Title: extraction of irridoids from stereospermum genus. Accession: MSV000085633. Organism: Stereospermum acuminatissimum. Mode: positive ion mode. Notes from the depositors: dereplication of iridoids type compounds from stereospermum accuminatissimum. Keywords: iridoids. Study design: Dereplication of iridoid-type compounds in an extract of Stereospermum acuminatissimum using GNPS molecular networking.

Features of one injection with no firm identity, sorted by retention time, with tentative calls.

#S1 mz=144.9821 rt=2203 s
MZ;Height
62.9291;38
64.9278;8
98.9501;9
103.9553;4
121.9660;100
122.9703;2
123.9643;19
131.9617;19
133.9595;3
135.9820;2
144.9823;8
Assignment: Reads as inorganic or metal-containing ion. (p = 0.80)

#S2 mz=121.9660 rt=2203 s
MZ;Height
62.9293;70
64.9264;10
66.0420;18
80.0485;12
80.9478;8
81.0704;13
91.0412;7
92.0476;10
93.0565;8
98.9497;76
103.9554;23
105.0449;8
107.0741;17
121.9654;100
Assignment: Reads as inorganic or metal-containing ion. (p = 0.80)

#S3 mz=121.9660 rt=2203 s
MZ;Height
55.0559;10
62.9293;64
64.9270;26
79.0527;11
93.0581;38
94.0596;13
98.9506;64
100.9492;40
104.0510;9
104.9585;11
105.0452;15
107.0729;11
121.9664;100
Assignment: Reads as inorganic or metal-containing ion. (p = 0.80)

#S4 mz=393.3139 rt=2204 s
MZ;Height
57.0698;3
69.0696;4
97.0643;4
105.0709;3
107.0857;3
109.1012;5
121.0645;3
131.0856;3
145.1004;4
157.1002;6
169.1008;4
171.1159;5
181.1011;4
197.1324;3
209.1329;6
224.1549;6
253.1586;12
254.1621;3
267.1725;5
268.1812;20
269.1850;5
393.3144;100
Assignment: Best ion formula, uncertain: C28H41O+. (p = 0.79).
Assigned peaks: m/z 393.3144 C28H41O+ (precursor) | m/z 253.1586 C18H21O+ | m/z 209.1329 C16H17+ | m/z 197.1324 C15H17+ | m/z 181.1011 C14H13+ | m/z 171.1159 C13H15+ | m/z 169.1008 C13H13+ | m/z 145.1004 C11H13+ | m/z 131.0856 C10H11+ | m/z 121.0645 C8H9O+ | m/z 109.1012 C8H13+ | m/z 107.0857 C8H11+ | m/z 97.0643 C6H9O+ | m/z 69.0696 C5H9+ | m/z 57.0698 C4H9+

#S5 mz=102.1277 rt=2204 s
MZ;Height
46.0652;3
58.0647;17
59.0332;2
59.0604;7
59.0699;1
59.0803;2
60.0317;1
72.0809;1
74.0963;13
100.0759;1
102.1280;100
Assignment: [M+H]+ of C6H15N; a weak lead is Triethylamine, CCN(CC)CC or something close to it. Likely class: Organonitrogen compounds. (p = 0.50).
Assigned peaks: m/z 102.1280 C6H16N+ (precursor) | m/z 74.0963 C4H12N+ | m/z 72.0809 C4H10N+ | m/z 58.0647 C3H8N+ | m/z 46.0652 C2H8N+
Structure candidates for C6H15N [M+H]+, most likely first: Triethylamine, CCN(CC)CC (0.27) | none of these (0.73)

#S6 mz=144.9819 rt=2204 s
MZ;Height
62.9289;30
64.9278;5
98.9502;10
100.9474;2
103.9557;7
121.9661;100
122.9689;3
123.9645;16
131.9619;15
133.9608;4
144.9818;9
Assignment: Reads as inorganic or metal-containing ion. (p = 0.80)

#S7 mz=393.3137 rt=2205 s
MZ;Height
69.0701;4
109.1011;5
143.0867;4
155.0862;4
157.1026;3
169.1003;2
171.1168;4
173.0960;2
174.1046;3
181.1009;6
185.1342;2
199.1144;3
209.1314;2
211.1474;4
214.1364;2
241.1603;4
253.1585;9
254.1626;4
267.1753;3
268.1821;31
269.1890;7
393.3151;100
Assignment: Best ion formula, uncertain: C28H41O+. A better scan would help confirm this. (p = 0.77).
Assigned peaks: m/z 393.3151 C28H41O+ (precursor) | m/z 268.1821 C19H24O+• | m/z 267.1753 C19H23O+ | m/z 253.1585 C18H21O+ | m/z 211.1474 C16H19+ | m/z 181.1009 C14H13+ | m/z 173.0960 C12H13O+ | m/z 171.1168 C13H15+ | m/z 169.1003 C13H13+ | m/z 155.0862 C12H11+ | m/z 109.1011 C8H13+ | m/z 69.0701 C5H9+

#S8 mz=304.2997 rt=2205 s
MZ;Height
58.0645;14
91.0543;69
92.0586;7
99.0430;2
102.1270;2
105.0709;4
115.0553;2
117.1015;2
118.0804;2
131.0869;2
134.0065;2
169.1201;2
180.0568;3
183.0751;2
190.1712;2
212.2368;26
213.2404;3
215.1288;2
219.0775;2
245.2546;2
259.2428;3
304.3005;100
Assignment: Likely Benzododecinium, CCCCCCCCCCCC[N+](C)(C)Cc1ccccc1 or a close isomer (C21H38N, [M]+). Likely class: Benzene and substituted derivatives. A better scan would help confirm this. (p = 0.82).
Assigned peaks: m/z 304.3005 C21H38N+ (precursor) | m/z 212.2368 C14H30N+ | m/z 105.0709 C8H9+ | m/z 91.0543 C7H7+ | m/z 58.0645 C3H8N+
Structure candidates for C21H38N [M]+, most likely first: Benzododecinium, CCCCCCCCCCCC[N+](C)(C)Cc1ccccc1 (0.82) | none of these (0.18)

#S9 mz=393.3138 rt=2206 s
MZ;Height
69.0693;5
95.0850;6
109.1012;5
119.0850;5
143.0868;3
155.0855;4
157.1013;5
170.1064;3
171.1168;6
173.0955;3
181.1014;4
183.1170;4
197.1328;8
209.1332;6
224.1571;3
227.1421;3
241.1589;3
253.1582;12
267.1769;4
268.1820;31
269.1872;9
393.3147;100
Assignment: Best ion formula, uncertain: C28H41O+. A better scan would help confirm this. (p = 0.77).
Assigned peaks: m/z 393.3147 C28H41O+ (precursor) | m/z 268.1820 C19H24O+• | m/z 253.1582 C18H21O+ | m/z 241.1589 C17H21O+ | m/z 209.1332 C16H17+ | m/z 197.1328 C15H17+ | m/z 183.1170 C14H15+ | m/z 181.1014 C14H13+ | m/z 173.0955 C12H13O+ | m/z 171.1168 C13H15+ | m/z 157.1013 C12H13+ | m/z 155.0855 C12H11+ | m/z 119.0850 C9H11+ | m/z 109.1012 C8H13+ | m/z 95.0850 C7H11+ | m/z 69.0693 C5H9+

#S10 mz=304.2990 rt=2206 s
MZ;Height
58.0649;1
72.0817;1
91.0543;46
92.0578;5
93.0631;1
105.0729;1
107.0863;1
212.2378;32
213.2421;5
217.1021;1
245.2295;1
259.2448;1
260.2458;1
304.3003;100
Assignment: Likely Benzododecinium, CCCCCCCCCCCC[N+](C)(C)Cc1ccccc1 or a close isomer (C21H38N, [M]+). Likely class: Benzene and substituted derivatives. A better scan would help confirm this. (p = 0.90).
Assigned peaks: m/z 304.3003 C21H38N+ (precursor) | m/z 212.2378 C14H30N+ | m/z 91.0543 C7H7+
Structure candidates for C21H38N [M]+, most likely first: Benzododecinium, CCCCCCCCCCCC[N+](C)(C)Cc1ccccc1 (0.90) | none of these (0.10)

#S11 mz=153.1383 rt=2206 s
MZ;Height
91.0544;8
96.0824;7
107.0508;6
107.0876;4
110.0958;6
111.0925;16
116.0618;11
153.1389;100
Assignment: Ion formula C9H17N2+; adduct and structure open.

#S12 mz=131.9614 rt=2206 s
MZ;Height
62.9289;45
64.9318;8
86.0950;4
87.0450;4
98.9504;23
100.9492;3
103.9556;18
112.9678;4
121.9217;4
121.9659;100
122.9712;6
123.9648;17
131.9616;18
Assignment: Reads as inorganic or metal-containing ion. (p = 0.80)

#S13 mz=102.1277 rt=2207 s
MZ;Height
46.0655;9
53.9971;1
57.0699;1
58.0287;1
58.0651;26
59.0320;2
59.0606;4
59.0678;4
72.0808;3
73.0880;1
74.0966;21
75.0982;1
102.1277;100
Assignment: Likely formula C6H15N ([M+H]+, ion C6H16N+). (p = 0.89).
Assigned peaks: m/z 102.1277 C6H16N+ (precursor) | m/z 74.0966 C4H12N+ | m/z 72.0808 C4H10N+ | m/z 58.0651 C3H8N+ | m/z 46.0655 C2H8N+
Structure candidates for C6H15N [M+H]+, most likely first: Triethylamine, CCN(CC)CC (0.55) | none of these (0.45)

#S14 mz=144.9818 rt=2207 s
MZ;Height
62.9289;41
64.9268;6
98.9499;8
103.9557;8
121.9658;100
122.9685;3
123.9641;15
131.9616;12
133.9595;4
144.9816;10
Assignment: Reads as inorganic or metal-containing ion. (p = 0.80)

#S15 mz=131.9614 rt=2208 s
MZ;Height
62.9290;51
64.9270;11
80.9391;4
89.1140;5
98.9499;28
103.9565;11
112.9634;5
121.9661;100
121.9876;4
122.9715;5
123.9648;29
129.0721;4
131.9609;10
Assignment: Reads as inorganic or metal-containing ion. (p = 0.80)

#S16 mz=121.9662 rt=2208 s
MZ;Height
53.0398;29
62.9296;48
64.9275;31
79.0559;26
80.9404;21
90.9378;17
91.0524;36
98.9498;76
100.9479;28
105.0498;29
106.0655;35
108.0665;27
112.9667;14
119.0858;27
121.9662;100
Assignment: Reads as inorganic or metal-containing ion. A better scan would help confirm this. (p = 0.78)

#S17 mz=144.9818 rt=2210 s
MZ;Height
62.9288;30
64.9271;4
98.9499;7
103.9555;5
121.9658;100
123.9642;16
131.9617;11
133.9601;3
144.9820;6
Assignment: Reads as inorganic or metal-containing ion. (p = 0.80)

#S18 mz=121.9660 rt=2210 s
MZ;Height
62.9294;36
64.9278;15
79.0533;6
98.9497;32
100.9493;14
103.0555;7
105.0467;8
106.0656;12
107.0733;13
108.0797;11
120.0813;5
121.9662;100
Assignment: Reads as inorganic or metal-containing ion. (p = 0.80)

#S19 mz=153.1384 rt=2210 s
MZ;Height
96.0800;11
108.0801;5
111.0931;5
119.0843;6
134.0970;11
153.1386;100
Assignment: Ion formula C9H17N2+; adduct and structure open.

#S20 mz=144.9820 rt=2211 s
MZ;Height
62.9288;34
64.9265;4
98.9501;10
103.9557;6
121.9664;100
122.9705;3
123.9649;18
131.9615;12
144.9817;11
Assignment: Reads as inorganic or metal-containing ion. (p = 0.80)

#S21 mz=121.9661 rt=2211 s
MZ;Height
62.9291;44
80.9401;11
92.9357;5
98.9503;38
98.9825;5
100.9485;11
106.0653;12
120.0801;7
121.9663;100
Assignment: Reads as inorganic or metal-containing ion. (p = 0.80)

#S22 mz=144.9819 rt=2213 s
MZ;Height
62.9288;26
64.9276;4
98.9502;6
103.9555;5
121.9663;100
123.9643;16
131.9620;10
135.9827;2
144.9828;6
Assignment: Reads as inorganic or metal-containing ion. (p = 0.80)
